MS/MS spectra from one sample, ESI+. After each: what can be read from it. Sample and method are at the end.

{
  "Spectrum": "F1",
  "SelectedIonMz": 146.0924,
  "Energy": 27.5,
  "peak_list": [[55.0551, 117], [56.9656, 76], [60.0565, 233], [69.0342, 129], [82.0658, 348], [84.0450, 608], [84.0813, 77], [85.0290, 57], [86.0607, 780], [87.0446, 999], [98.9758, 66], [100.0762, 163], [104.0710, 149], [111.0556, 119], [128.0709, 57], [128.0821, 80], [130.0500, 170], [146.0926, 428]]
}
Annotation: Tentatively 4-guanidinobutanoic acid, NC(N)=NCCCC(=O)O (C5H11N3O2, [M+H]+). Class: Carboxylic acids and derivatives.
Structure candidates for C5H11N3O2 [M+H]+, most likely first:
55% 4-guanidinobutanoic acid, NC(N)=NCCCC(=O)O
7% 4-(hydrazinylmethylideneamino)butanoic acid, NN=CNCCCC(=O)O
38% other
Peak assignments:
m/z 55.0551 C4H7+
m/z 69.0342 C4H5O+
m/z 84.0450 C4H6NO+
m/z 85.0290 C4H5O2+
m/z 86.0607 C4H8NO+
m/z 87.0446 C4H7O2+
m/z 104.0710 C4H10NO2+
m/z 111.0556 C5H7N2O+
m/z 128.0821 C5H10N3O+
m/z 146.0926 C5H12N3O2+ precursor

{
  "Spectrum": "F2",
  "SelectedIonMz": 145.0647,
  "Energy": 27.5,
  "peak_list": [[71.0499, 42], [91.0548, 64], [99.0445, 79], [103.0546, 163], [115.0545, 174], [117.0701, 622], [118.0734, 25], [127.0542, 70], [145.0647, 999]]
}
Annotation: C10H9O+; most likely C10H8O as [M+H]+. No structure assigned.
Structure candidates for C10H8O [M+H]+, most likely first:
8% O=C1CC2c3ccccc3C12 (in silico)
5% tricyclo[5.2.1.02,6]deca-1,6,8-trien-3-one, O=C1CCC2=C3C=CC(=C12)C3
5% Naphthalene 1,2-oxide, C1=CC2OC2c2ccccc21
82% other
Peak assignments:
m/z 91.0548 C7H7+
m/z 103.0546 C8H7+
m/z 115.0545 C9H7+
m/z 117.0701 C9H9+
m/z 127.0542 C10H7+
m/z 145.0647 C10H9O+ precursor

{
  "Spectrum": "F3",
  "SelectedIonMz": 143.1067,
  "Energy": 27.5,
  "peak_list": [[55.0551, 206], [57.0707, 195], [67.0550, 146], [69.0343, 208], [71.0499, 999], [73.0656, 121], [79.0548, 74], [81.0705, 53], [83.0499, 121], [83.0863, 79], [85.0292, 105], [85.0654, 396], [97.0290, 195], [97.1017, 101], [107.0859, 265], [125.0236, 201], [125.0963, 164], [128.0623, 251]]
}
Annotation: C8H15O2+; most likely C8H14O2 as [M+H]+. No structure assigned.
Peak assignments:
m/z 55.0551 C4H7+
m/z 57.0707 C4H9+
m/z 67.0550 C5H7+
m/z 69.0343 C4H5O+
m/z 71.0499 C4H7O+
m/z 73.0656 C4H9O+
m/z 79.0548 C6H7+
m/z 81.0705 C6H9+
m/z 83.0499 C5H7O+
m/z 83.0863 C6H11+
m/z 85.0292 C4H5O2+
m/z 85.0654 C5H9O+
m/z 97.1017 C7H13+
m/z 107.0859 C8H11+
m/z 125.0963 C8H13O+

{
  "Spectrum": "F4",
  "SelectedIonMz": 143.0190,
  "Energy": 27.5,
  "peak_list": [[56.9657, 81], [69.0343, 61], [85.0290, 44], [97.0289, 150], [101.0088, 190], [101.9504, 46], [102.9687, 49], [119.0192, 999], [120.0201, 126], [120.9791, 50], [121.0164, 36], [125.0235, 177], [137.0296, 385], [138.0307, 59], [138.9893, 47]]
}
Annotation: Reads as magnesium adduct ion (MgC4H7O4+).

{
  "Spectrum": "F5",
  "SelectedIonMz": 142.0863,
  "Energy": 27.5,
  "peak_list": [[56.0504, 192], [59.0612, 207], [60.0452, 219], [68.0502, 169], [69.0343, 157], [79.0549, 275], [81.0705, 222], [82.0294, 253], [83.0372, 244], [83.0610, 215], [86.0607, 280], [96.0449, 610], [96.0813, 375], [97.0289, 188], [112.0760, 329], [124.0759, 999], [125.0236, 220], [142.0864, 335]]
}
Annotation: C7H12NO2+; most likely C7H11NO2 as [M+H]+. No structure assigned.
Peak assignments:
m/z 56.0504 C3H6N+
m/z 60.0452 C2H6NO+
m/z 68.0502 C4H6N+
m/z 69.0343 C4H5O+
m/z 79.0549 C6H7+
m/z 81.0705 C6H9+
m/z 82.0294 C4H4NO+
m/z 86.0607 C4H8NO+
m/z 96.0449 C5H6NO+
m/z 96.0813 C6H10N+
m/z 97.0289 C5H5O2+
m/z 112.0760 C6H10NO+
m/z 124.0759 C7H10NO+
m/z 142.0864 C7H12NO2+ precursor

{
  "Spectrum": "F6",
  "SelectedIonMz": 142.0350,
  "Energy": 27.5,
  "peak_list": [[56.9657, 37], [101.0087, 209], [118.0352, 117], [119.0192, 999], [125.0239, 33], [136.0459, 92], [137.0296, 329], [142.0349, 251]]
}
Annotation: Reads as magnesium adduct ion (MgC4H8NO3+).

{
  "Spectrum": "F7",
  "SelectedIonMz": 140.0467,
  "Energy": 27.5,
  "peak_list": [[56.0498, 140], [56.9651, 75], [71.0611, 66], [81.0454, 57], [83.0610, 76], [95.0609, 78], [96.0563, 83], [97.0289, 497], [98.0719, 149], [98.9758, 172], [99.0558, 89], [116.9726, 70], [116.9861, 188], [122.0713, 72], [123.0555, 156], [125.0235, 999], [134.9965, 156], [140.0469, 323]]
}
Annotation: Small ions: 125.0235 C6H5O3+, 97.0289 C5H5O2+, 56.0498 C3H6N+. Tentative formulas, best first: C3H11NO3P+, score 0.12. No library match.

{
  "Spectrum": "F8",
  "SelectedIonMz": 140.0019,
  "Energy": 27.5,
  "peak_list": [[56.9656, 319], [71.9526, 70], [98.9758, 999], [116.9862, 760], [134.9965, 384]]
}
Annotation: Reads as inorganic or metal-containing ion.

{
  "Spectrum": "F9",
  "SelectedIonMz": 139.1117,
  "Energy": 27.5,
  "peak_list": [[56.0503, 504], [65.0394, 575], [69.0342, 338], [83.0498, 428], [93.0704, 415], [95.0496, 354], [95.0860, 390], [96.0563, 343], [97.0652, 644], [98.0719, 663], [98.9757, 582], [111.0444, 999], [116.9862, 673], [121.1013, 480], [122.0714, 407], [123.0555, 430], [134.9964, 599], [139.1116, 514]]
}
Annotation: Losses from the precursor: H2O to 121.1013, C3H6 to 97.0652, C2H6O to 93.0704, C4H8 to 83.0498. Small ions: 121.1013 C9H13+, 97.0652 C6H9O+, 95.0860 C7H11+, 95.0496 C6H7O+, 93.0704 C7H9+. Formula: undetermined. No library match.

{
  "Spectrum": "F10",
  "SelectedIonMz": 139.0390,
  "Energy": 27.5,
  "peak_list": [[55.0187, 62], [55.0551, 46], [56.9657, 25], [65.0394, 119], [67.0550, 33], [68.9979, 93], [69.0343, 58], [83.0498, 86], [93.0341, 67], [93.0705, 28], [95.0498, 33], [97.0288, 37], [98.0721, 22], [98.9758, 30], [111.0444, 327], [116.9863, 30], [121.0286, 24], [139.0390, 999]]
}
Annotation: C7H7O3+; most likely C7H6O3 as [M+H]+. No structure assigned.
Structure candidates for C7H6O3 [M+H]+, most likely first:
13% 3,6-dihydroxycyclohepta-2,4,6-trien-1-one, O=c1cc(O)ccc(O)c1
10% 6-methyl-4-oxopyran-2-carbaldehyde, Cc1cc(=O)cc(C=O)o1
6% 2-ethenyl-3-hydroxypyran-4-one, C=Cc1occc(=O)c1O
4% 3-ethenyl-4-hydroxypyran-2-one, C=Cc1c(O)ccoc1=O
67% other
Peak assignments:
m/z 55.0187 C3H3O+
m/z 55.0551 C4H7+
m/z 65.0394 C5H5+
m/z 67.0550 C5H7+
m/z 68.9979 C3HO2+
m/z 69.0343 C4H5O+
m/z 83.0498 C5H7O+
m/z 93.0341 C6H5O+
m/z 95.0498 C6H7O+
m/z 97.0288 C5H5O2+
m/z 111.0444 C6H7O2+
m/z 121.0286 C7H5O2+
m/z 139.0390 C7H7O3+ precursor

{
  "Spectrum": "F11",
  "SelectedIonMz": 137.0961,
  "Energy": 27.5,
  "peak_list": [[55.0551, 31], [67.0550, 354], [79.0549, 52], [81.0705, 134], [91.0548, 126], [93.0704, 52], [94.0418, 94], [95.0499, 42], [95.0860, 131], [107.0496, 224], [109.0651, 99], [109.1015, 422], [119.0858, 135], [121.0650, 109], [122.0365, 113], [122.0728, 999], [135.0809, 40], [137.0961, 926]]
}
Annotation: C9H13O+; most likely C9H12O as [M+H]+. No structure assigned.
Structure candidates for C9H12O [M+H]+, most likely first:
22% 2,4,4-trimethylcyclohexa-2,5-dien-1-one, CC1=CC(C)(C)C=CC1=O
15% 2,3,6-Trimethylphenol, Cc1ccc(C)c(O)c1C
9% 2,3,5-trimethylphenol, Cc1cc(C)c(C)c(O)c1
6% 2,3,4-trimethylcyclohexa-2,5-dien-1-one, CC1=C(C)C(C)C=CC1=O
6% 3,4,5-trimethylphenol, Cc1cc(O)cc(C)c1C
42% other
Peak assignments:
m/z 67.0550 C5H7+
m/z 79.0549 C6H7+
m/z 81.0705 C6H9+
m/z 91.0548 C7H7+
m/z 93.0704 C7H9+
m/z 95.0499 C6H7O+
m/z 95.0860 C7H11+
m/z 107.0496 C7H7O+
m/z 109.0651 C7H9O+
m/z 109.1015 C8H13+
m/z 119.0858 C9H11+
m/z 121.0650 C8H9O+
m/z 122.0728 C8H10O+•
m/z 137.0961 C9H13O+ precursor

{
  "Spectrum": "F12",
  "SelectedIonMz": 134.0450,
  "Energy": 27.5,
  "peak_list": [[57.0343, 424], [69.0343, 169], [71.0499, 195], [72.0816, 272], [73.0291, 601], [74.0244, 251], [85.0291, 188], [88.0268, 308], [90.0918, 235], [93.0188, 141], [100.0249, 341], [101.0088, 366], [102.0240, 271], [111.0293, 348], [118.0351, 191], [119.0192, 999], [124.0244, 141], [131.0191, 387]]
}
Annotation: Best ion formula, uncertain: C4H8NO4+. This spectrum alone may not be enough to confirm it. Much of the strong signal is not assigned to this ion.

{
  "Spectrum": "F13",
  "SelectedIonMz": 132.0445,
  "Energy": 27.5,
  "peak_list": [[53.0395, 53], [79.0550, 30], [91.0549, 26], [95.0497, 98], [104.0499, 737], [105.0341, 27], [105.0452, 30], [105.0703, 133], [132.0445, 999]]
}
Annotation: Best ion formula, uncertain: C8H6NO+. This spectrum alone may not be enough to confirm it.
Peak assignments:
m/z 104.0499 C7H6N+
m/z 132.0445 C8H6NO+ precursor

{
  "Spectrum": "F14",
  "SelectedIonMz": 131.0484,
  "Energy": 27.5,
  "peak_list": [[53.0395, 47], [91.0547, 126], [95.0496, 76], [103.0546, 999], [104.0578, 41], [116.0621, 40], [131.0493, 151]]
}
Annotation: Losses from the precursor: CO to 103.0546. Small ions: 103.0546 C8H7+, 95.0496 C6H7O+, 91.0547 C7H7+. Formula: undetermined. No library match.

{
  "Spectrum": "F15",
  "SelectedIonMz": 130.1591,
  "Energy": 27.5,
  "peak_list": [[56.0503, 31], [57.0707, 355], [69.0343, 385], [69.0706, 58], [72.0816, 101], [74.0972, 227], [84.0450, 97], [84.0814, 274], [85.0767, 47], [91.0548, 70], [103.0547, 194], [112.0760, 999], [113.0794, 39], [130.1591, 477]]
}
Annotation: Ion formula C8H20N+; adduct and structure open. Much of the strong signal is not assigned to this ion.

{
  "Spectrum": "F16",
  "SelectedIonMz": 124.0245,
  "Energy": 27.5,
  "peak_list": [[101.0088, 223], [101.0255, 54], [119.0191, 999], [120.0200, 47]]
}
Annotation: Reads as magnesium adduct ion (MgC4H6NO2+).

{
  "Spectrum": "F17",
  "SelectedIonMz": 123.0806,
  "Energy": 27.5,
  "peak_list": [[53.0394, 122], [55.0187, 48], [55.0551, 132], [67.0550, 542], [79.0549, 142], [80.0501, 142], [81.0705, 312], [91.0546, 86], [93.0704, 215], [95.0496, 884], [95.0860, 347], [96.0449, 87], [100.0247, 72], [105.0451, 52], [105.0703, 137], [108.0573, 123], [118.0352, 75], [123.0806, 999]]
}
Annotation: C8H11O+; most likely C8H10O as [M+H]+. No structure assigned.
Peak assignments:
m/z 53.0394 C4H5+
m/z 55.0187 C3H3O+
m/z 55.0551 C4H7+
m/z 67.0550 C5H7+
m/z 79.0549 C6H7+
m/z 81.0705 C6H9+
m/z 91.0546 C7H7+
m/z 93.0704 C7H9+
m/z 95.0496 C6H7O+
m/z 95.0860 C7H11+
m/z 105.0703 C8H9+
m/z 108.0573 C7H8O+•
m/z 123.0806 C8H11O+ precursor

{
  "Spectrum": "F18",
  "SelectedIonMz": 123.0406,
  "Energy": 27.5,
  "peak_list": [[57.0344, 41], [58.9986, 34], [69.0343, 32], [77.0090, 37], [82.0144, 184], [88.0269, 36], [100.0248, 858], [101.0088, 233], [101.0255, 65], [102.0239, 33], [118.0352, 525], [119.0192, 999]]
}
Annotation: Reads as magnesium adduct ion (MgC4H7N2O+).

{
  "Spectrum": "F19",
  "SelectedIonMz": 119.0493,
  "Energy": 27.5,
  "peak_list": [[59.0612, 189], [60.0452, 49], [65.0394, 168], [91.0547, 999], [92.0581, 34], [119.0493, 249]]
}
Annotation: Best ion formula, uncertain: C8H7O+. This spectrum alone may not be enough to confirm it.
Structure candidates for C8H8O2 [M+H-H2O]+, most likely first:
23% Phenylacetic acid, O=C(O)Cc1ccccc1
77% other
Peak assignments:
m/z 65.0394 C5H5+
m/z 91.0547 C7H7+
m/z 119.0493 C8H7O+ precursor

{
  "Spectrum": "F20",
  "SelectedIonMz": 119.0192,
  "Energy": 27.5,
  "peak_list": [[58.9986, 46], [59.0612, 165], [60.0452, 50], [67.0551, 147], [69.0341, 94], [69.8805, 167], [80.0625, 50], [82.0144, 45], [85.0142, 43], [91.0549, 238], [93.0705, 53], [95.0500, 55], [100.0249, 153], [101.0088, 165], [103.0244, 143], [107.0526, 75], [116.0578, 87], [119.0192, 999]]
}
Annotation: Losses from the precursor: H2O to 101.0088, C2H4O2 to 58.9986. Formula: undetermined. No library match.

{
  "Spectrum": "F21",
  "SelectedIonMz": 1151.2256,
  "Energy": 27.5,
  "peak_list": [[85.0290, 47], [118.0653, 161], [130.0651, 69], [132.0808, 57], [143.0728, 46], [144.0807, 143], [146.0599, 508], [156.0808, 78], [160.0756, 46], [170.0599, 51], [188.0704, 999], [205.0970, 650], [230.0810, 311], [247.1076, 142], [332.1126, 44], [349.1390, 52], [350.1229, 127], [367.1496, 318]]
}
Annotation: Small ions: 156.0808 C11H10N+, 146.0599 C9H8NO+, 144.0807 C10H10N+, 132.0808 C9H10N+, 130.0651 C9H8N+, 118.0653 C8H8N+. Formula: undetermined. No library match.

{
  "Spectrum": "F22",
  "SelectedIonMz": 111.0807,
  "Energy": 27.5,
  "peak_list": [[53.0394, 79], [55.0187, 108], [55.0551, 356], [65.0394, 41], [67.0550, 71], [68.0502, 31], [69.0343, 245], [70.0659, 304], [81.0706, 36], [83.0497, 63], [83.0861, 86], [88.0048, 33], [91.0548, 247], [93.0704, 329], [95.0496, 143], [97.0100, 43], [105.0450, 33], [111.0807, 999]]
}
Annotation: Losses from the precursor: H2O to 93.0704, CO to 83.0861, C3H6 to 69.0343, C4H8 to 55.0187. Small ions: 95.0496 C6H7O+, 93.0704 C7H9+, 83.0497 C5H7O+. Formula: undetermined. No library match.

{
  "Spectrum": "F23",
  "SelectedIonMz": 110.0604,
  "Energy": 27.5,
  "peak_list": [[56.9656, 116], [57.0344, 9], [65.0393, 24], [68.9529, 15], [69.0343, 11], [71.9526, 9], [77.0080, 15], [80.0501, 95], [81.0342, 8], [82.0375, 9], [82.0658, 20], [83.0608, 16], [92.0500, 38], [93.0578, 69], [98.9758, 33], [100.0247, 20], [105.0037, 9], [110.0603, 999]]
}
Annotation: C6H8NO+; most likely C6H7NO as [M+H]+. No structure assigned.
Structure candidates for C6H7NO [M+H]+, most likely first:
24% 3-pyridinemethanol, OCc1cccnc1
5% 4H-azepin-4-ol, OC1C=CC=NC=C1
71% other
Peak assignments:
m/z 57.0344 C3H5O+
m/z 65.0393 C5H5+
m/z 69.0343 C4H5O+
m/z 80.0501 C5H6N+
m/z 81.0342 C5H5O+
m/z 82.0658 C5H8N+
m/z 92.0500 C6H6N+
m/z 93.0578 C6H7N+•
m/z 110.0603 C6H8NO+ precursor

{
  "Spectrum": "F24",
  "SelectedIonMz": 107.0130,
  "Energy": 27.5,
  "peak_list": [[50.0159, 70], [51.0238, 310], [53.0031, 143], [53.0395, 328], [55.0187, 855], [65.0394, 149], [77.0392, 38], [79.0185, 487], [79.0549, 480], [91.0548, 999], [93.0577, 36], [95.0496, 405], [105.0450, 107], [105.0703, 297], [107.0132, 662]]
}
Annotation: Losses from the precursor: CO to 79.0185. Formula: undetermined. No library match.

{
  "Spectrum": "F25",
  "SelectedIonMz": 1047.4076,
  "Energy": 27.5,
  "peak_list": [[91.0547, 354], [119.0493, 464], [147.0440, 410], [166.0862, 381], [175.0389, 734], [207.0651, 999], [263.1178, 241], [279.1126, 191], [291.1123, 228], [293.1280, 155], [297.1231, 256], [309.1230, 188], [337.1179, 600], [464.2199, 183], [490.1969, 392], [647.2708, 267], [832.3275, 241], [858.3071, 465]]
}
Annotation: Small ions: 91.0547 C7H7+. Formula: undetermined. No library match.

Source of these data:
Source given for the study: Carya illinoinensis
Acquired on: Q Exactive
Title: Reference metabolome of Carya illinoinensis, several tissues, redundant spectra removed
